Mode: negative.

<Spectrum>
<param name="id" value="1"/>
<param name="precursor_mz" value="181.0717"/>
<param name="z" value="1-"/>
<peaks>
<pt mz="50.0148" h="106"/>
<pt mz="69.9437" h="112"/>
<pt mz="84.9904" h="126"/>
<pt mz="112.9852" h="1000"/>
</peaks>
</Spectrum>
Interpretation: Best ion formula, uncertain: C6H13O6-. Some main peaks are unassigned, so the spectrum may be mixed. Observed at 622 s. CE 35.

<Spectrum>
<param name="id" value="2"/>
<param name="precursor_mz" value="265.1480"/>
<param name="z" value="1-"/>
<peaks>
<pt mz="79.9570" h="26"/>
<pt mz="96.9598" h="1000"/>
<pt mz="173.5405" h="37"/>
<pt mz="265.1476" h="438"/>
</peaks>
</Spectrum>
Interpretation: [M-H]- of C12H26O4S; probably Dodecyl sulfate, CCCCCCCCCCCCOS(=O)(=O)O or a near isomer. Class: Organic sulfuric acids and derivatives. Confidence 0.71. Observed at 623 s. CE 35.
Candidates for C12H26O4S [M-H]-, with the chance of each: Dodecyl sulfate, CCCCCCCCCCCCOS(=O)(=O)O, p=71%; something else, p=29%
Peak assignments: 96.9598: HO4S-; 265.1476: C12H25O4S- precursor

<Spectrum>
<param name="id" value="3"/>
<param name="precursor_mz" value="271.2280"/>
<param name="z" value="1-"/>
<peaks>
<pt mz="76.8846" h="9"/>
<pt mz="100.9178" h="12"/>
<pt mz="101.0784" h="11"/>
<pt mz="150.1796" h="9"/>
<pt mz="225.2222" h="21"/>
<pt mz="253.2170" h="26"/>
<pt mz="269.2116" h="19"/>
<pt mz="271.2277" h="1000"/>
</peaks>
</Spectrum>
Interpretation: The ion is C16H31O3-. Observed at 624 s. CE 35.

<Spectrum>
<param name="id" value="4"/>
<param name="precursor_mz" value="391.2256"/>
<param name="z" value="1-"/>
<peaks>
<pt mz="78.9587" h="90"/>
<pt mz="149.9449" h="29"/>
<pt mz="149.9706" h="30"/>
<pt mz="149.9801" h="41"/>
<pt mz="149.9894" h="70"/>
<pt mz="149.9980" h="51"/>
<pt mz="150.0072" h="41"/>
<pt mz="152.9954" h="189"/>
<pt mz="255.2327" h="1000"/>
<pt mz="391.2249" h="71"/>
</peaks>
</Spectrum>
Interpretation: Ion C19H36O6P-, likely [M-H]- of C19H37O6P; structure open. Class: Glycerophospholipids. A better scan would help confirm this. Confidence 0.71. Observed at 624 s. CE 35.
Candidates for C19H37O6P [M-H]-, with the chance of each: CPA(16:0/0:0), CCCCCCCCCCCCCCCC(=O)OCC1COP(=O)(O)O1, p=24%; something else, p=76%
Peak assignments: 78.9587: O3P-; 152.9954: C3H6O5P-; 255.2327: C16H31O2-; 391.2249: C19H36O6P- precursor

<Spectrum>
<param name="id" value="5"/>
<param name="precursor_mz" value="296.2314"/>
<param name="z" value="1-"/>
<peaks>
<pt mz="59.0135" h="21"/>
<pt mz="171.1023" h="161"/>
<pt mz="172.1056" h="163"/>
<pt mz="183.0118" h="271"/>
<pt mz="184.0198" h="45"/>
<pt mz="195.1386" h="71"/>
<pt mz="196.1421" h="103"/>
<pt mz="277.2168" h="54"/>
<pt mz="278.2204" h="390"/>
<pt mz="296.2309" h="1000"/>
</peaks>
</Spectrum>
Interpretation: The ion is C18H31O3-. The selected precursor is its M+1 isotope peak. Observed at 625 s. CE 35.

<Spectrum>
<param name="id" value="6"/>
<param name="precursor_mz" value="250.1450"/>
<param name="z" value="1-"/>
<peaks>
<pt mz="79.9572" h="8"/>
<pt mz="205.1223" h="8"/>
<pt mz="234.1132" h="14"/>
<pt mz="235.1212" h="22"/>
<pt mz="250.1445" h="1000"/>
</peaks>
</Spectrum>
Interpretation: [M-H]- of C14H21NO3; probably 2,6-Di-tert-butyl-4-nitrophenol, CC(C)(C)c1cc([N+](=O)[O-])cc(C(C)(C)C)c1O or a near isomer. Confidence 0.74. Observed at 627 s. CE 35.
Candidates for C14H21NO3 [M-H]-, with the chance of each: 2,6-Di-tert-butyl-4-nitrophenol, CC(C)(C)c1cc([N+](=O)[O-])cc(C(C)(C)C)c1O, p=50%; 2,4-di-tert-butyl-6-nitrophenol, CC(C)(C)c1cc([N+](=O)[O-])c(O)c(C(C)(C)C)c1, p=6%; something else, p=44%
Peak assignments: 205.1223: C13H17O2-; 234.1132: C13H16NO3-; 235.1212: C13H17NO3-•; 250.1445: C14H20NO3- precursor

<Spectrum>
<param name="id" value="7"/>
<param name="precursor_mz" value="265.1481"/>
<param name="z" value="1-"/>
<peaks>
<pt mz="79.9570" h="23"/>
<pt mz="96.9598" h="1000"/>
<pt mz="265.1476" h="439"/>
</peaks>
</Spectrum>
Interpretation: [M-H]- of C12H26O4S; probably Dodecyl sulfate, CCCCCCCCCCCCOS(=O)(=O)O or a near isomer. Confidence 0.71. Observed at 628 s. CE 35.
Candidates for C12H26O4S [M-H]-, with the chance of each: Dodecyl sulfate, CCCCCCCCCCCCOS(=O)(=O)O, p=71%; something else, p=29%
Peak assignments: 96.9598: HO4S-; 265.1476: C12H25O4S- precursor

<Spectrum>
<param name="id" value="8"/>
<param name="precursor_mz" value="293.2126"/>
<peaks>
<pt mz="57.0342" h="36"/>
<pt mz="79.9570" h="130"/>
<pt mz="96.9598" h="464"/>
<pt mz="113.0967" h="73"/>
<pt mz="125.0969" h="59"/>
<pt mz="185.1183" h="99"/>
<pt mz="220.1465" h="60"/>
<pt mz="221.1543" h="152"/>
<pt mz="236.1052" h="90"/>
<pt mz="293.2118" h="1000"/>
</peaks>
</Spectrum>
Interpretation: The ion is C18H29O3-. Observed at 629 s. CE 35.

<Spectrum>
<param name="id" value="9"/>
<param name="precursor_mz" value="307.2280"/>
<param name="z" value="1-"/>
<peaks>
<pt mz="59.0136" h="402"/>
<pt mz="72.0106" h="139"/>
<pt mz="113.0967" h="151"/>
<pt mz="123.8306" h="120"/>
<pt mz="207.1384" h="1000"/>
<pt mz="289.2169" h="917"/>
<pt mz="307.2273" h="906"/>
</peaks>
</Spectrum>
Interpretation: A weak lead: FA 19:3;O, C19H32O3, [M-H]-. Confidence 0.59. Observed at 629 s. CE 35.
Peak assignments: 59.0136: C2H3O2-; 113.0967: C7H13O-; 207.1384: C13H19O2-; 289.2169: C19H29O2-; 307.2273: C19H31O3- precursor

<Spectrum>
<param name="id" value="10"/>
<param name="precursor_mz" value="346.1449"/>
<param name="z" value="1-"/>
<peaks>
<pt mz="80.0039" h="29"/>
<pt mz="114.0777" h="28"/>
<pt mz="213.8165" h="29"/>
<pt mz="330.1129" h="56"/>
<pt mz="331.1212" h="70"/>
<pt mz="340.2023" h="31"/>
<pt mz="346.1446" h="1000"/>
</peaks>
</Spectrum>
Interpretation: Best ion formula, uncertain: C22H20NO3-. Confidence 0.51. Observed at 629 s. CE 35.
Peak assignments: 330.1129: C21H16NO3-; 331.1212: C21H17NO3-•; 346.1446: C22H20NO3- precursor

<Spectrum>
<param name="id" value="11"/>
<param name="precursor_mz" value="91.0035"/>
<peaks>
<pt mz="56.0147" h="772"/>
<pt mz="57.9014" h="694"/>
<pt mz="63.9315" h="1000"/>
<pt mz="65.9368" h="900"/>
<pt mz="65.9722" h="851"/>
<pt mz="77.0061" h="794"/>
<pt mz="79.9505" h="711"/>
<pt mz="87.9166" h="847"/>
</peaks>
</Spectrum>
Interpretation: Likely inorganic or metal-containing ion. Confidence 0.65. Observed at 630 s. CE 35.

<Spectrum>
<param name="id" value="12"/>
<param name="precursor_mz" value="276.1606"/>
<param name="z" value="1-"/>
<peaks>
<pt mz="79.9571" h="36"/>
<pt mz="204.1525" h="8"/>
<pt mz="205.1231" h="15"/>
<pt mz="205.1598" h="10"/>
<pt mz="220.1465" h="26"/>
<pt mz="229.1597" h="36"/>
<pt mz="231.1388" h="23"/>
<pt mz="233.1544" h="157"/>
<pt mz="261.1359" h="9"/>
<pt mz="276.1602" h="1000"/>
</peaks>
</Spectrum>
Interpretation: [M-H]- of C16H23NO3, probably 2,6-ditert-butyl-4-[(E)-2-nitroethenyl]phenol, CC(C)(C)c1cc(C=C[N+](=O)[O-])cc(C(C)(C)C)c1O. Class: Benzene and substituted derivatives. Confidence 0.72. Observed at 631 s. CE 35.
Candidates for C16H23NO3 [M-H]-, with the chance of each: 2,6-ditert-butyl-4-[(E)-2-nitroethenyl]phenol, CC(C)(C)c1cc(C=C[N+](=O)[O-])cc(C(C)(C)C)c1O, p=72%; something else, p=28%
Peak assignments: 205.1231: C13H17O2-; 205.1598: C14H21O- (piece *c1cc(C(C)(C)C)c(O)c(C(C)(C)C)c1); 220.1465: C14H20O2-•; 231.1388: C15H19O2-; 233.1544: C15H21O2-; 276.1602: C16H22NO3- precursor

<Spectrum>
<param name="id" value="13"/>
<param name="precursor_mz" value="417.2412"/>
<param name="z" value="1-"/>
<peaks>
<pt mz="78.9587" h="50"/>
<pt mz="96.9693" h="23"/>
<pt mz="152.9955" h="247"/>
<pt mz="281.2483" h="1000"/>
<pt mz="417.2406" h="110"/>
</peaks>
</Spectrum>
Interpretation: Tentatively CPA(18:1(9Z)/0:0), CCCCCCCCC=CCCCCCCCC(=O)OCC1COP(=O)(O)O1 or a related isomer (C21H39O6P, [M-H]-). Class: Glycerophospholipids. Confidence 0.66. Observed at 631 s. CE 35.
Candidates for C21H39O6P [M-H]-, with the chance of each: CPA(18:1(9Z)/0:0), CCCCCCCCC=CCCCCCCCC(=O)OCC1COP(=O)(O)O1, p=66%; something else, p=34%
Peak assignments: 78.9587: O3P-; 152.9955: C3H6O5P-; 281.2483: C18H33O2-; 417.2406: C21H38O6P- precursor

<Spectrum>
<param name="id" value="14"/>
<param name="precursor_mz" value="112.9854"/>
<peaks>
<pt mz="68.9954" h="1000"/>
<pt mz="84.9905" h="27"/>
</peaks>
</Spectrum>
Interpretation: [M-H]- of C2HF3O2, probably Trifluoroacetic acid, O=C(O)C(F)(F)F. Class: Carboxylic acids and derivatives. Confidence 0.81. Observed at 632 s. CE 35.
Candidates for C2HF3O2 [M-H]-, with the chance of each: Trifluoroacetic acid, O=C(O)C(F)(F)F, p=81%; something else, p=19%
Peak assignments: 68.9954: CF3-

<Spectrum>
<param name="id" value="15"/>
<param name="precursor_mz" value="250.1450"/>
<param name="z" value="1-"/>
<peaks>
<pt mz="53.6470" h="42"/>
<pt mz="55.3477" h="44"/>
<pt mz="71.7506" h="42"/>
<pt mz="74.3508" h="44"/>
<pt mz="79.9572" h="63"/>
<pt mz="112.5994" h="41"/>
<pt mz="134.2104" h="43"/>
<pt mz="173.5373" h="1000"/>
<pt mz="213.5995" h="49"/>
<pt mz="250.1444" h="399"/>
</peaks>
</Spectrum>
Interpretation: The ion is C14H20NO3-. A better scan would help confirm this. Some main peaks are unassigned, so the spectrum may be mixed. Observed at 633 s. CE 35.

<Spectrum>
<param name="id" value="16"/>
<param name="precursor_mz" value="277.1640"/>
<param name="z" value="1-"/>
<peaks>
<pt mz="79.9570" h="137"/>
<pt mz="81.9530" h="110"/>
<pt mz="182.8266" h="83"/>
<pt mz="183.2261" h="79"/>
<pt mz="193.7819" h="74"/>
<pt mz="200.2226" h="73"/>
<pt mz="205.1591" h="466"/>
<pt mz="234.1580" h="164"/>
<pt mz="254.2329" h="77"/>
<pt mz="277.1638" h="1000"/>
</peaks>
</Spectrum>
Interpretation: The ion is C16H22NO3-. The selected precursor is its M+1 isotope peak. Observed at 633 s. CE 35.

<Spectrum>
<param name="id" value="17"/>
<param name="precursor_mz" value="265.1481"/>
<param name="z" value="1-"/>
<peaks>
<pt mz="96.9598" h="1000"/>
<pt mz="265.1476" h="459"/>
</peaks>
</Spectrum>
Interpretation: [M-H]- of C12H26O4S; probably Dodecyl sulfate, CCCCCCCCCCCCOS(=O)(=O)O or a near isomer. Class: Organic sulfuric acids and derivatives. Confidence 0.80. Observed at 634 s. CE 35.
Candidates for C12H26O4S [M-H]-, with the chance of each: Dodecyl sulfate, CCCCCCCCCCCCOS(=O)(=O)O, p=80%; something else, p=20%
Peak assignments: 96.9598: HO4S-; 265.1476: C12H25O4S- precursor

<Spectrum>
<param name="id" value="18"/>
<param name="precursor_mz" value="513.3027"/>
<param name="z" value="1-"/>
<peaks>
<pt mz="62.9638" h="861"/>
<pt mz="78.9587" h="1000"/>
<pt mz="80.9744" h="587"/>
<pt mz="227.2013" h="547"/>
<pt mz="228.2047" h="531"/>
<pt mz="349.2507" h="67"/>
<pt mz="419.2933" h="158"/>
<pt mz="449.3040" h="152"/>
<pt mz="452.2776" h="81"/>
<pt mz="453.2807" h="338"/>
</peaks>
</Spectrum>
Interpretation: A weak lead: LPC 14:0, C22H46NO7P, [M+HCOO]-. The selected precursor is its M+1 isotope peak. Confidence 0.60. The spectrum may be mixed. Observed at 635 s. CE 35.

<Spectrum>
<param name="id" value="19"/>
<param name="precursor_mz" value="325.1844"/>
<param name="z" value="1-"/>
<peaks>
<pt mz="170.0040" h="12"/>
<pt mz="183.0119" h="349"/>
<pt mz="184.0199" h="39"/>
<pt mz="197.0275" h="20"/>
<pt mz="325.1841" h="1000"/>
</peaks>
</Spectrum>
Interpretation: Tentatively 4-dodecan-6-ylbenzenesulfonic acid, CCCCCCC(CCCCC)c1ccc(S(=O)(=O)O)cc1 or a related isomer (C18H30O3S, [M-H]-). Class: Benzene and substituted derivatives. Confidence 0.52. Observed at 635 s. CE 35.
Candidates for C18H30O3S [M-H]-, with the chance of each: 4-dodecan-3-ylbenzenesulfonic acid, CCCCCCCCCC(CC)c1ccc(S(=O)(=O)O)cc1, p=30%; 4-dodecan-2-ylbenzenesulfonic acid, CCCCCCCCCCC(C)c1ccc(S(=O)(=O)O)cc1, p=9%; 4-dodecan-6-ylbenzenesulfonic acid, CCCCCCC(CCCCC)c1ccc(S(=O)(=O)O)cc1, p=3%; 4-(4,6,8-trimethylnonan-3-yl)benzenesulfonic acid, CCC(c1ccc(S(=O)(=O)O)cc1)C(C)CC(C)CC(C)C, p=3%; something else, p=55%
Peak assignments: 183.0119: C8H7O3S-; 184.0199: C8H8O3S-•; 197.0275: C9H9O3S-; 325.1841: C18H29O3S- precursor

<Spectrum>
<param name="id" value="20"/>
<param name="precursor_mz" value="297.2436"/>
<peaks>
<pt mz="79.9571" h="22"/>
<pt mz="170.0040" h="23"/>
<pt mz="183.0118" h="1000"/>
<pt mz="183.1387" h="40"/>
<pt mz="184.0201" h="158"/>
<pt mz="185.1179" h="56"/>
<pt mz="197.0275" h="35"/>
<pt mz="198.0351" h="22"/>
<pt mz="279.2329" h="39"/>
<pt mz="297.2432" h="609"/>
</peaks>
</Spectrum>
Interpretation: Ion C18H33O3-, likely [M-H]- of C18H34O3; structure open. The spectrum may be mixed. Observed at 636 s. CE 35.

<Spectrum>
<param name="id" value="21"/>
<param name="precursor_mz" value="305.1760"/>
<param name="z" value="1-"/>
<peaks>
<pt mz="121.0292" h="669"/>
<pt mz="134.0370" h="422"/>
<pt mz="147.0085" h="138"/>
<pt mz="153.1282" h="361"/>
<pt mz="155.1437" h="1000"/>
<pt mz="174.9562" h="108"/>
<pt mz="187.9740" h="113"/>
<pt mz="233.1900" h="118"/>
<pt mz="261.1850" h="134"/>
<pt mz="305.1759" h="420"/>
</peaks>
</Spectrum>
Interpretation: [M-H]- of C18H26O4; probably Decyl hydrogen phthalate, CCCCCCCCCCOC(=O)c1ccccc1C(=O)O or a near isomer. Class: Benzene and substituted derivatives. Confidence 0.82. Observed at 637 s. CE 35.
Candidates for C18H26O4 [M-H]-, with the chance of each: Monoisodecyl phthalate, CC(C)CCCCCCCOC(=O)c1ccccc1C(=O)O, p=7%; Decyl hydrogen phthalate, CCCCCCCCCCOC(=O)c1ccccc1C(=O)O, p=7%; something else, p=86%
Peak assignments: 121.0292: C7H5O2-; 134.0370: C8H6O2-•; 153.1282: C10H17O-; 155.1437: C10H19O-; 233.1900: C16H25O-; 261.1850: C17H25O2-; 305.1759: C18H25O4- precursor

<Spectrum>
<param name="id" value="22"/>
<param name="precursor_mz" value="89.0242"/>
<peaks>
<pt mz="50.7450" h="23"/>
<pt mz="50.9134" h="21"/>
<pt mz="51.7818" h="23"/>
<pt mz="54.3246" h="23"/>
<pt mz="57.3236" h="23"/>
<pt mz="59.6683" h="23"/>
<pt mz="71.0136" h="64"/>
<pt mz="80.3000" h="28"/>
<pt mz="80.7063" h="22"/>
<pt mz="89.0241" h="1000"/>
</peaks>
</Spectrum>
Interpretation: The ion is C3H5O3-. A better scan would help confirm this. Observed at 638 s. CE 35.

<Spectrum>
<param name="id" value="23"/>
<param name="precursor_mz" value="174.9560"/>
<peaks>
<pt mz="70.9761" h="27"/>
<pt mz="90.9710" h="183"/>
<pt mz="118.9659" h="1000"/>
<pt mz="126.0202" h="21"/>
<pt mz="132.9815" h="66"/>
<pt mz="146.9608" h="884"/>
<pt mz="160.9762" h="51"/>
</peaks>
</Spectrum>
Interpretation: Reads as calcium adduct ion (CaC3H3O6-). Confidence 0.89. Observed at 638 s. CE 35.

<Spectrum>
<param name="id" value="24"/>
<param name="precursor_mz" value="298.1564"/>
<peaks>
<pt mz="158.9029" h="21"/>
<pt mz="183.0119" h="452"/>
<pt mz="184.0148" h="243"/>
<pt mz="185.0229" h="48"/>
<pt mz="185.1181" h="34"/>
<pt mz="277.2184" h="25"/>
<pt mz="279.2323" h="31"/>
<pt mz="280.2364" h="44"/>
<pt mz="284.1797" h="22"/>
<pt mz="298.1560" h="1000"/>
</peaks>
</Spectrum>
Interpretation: Ion C16H25O3S-, likely [M-H]- of C16H26O3S; structure open. Class: Benzene and substituted derivatives. The selected precursor is its M+1 isotope peak. Confidence 0.93. Observed at 638 s. CE 35.

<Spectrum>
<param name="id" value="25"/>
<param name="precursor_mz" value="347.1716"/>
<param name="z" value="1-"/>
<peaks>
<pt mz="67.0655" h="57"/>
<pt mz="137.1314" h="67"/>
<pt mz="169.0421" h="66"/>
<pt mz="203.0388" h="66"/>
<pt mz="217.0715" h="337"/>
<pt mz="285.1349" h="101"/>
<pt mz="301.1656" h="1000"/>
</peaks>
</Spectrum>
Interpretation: Best ion formula, uncertain: C16H27O8-. A better scan would help confirm this. Confidence 0.72. Observed at 638 s. CE 35.
Peak assignments: 217.0715: C9H13O6-; 301.1656: C15H25O6-

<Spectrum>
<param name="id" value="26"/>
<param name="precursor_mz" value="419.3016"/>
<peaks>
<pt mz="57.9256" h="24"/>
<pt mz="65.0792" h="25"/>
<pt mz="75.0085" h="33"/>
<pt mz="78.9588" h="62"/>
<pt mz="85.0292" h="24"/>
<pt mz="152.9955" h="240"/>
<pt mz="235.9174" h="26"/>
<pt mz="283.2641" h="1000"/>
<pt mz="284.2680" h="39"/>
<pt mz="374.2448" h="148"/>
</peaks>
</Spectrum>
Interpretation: Best ion formula, uncertain: C22H43O7-. Confidence 0.74. The spectrum may be mixed. Observed at 642 s. CE 35.
Peak assignments: 283.2641: C18H35O2-

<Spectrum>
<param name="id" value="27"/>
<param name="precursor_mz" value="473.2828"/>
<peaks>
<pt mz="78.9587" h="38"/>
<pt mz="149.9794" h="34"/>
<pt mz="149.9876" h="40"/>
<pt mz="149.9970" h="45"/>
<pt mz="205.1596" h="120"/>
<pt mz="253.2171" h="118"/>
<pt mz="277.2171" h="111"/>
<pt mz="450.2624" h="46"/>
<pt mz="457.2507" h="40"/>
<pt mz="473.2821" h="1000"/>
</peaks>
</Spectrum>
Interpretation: Best ion formula, uncertain: C28H42O4P-. A better scan would help confirm this. Observed at 642 s. CE 35.

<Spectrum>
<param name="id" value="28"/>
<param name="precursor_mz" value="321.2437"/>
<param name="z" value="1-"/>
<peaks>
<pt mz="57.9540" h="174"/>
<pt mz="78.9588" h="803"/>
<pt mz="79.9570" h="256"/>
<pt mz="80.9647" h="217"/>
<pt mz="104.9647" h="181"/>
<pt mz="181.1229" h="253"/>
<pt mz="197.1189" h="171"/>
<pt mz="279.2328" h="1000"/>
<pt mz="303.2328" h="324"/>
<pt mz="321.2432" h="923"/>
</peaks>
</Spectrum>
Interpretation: The ion is C20H33O3-. Observed at 645 s. CE 35.

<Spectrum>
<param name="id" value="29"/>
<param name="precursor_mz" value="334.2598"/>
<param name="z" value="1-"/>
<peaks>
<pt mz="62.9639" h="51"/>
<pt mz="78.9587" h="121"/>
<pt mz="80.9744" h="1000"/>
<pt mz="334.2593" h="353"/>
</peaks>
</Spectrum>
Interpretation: Ion C18H38O3P-, likely [M-H]- of C18H39O3P; structure open. The selected precursor is its M+1 isotope peak. Confidence 0.88. Observed at 645 s. CE 35.

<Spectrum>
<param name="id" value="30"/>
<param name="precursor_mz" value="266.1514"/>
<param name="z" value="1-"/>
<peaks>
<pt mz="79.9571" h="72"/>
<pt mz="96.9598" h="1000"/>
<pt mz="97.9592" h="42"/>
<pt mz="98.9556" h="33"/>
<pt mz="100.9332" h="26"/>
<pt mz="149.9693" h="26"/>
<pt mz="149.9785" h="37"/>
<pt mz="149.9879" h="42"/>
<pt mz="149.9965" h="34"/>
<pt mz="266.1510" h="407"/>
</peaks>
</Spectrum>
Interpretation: [M-H]- of C12H26O4S; probably Dodecyl sulfate, CCCCCCCCCCCCOS(=O)(=O)O or a near isomer. Class: Organic sulfuric acids and derivatives. The selected precursor is its M+1 isotope peak. Confidence 0.74. Observed at 646 s. CE 35.

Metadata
Species: Homo sapiens
MS platform: Thermo Fusion Tribrid Orbitrap
Clinical group: non-IBD control
Material: colon biopsy
Treatment: none (non-IBD control)
Sample: factor: Control; sample source: Biopsy; chromatography: Reversed phase; ACQUITY UPLC CSH C18 (100 x 1 mm, 1.7 um)
Data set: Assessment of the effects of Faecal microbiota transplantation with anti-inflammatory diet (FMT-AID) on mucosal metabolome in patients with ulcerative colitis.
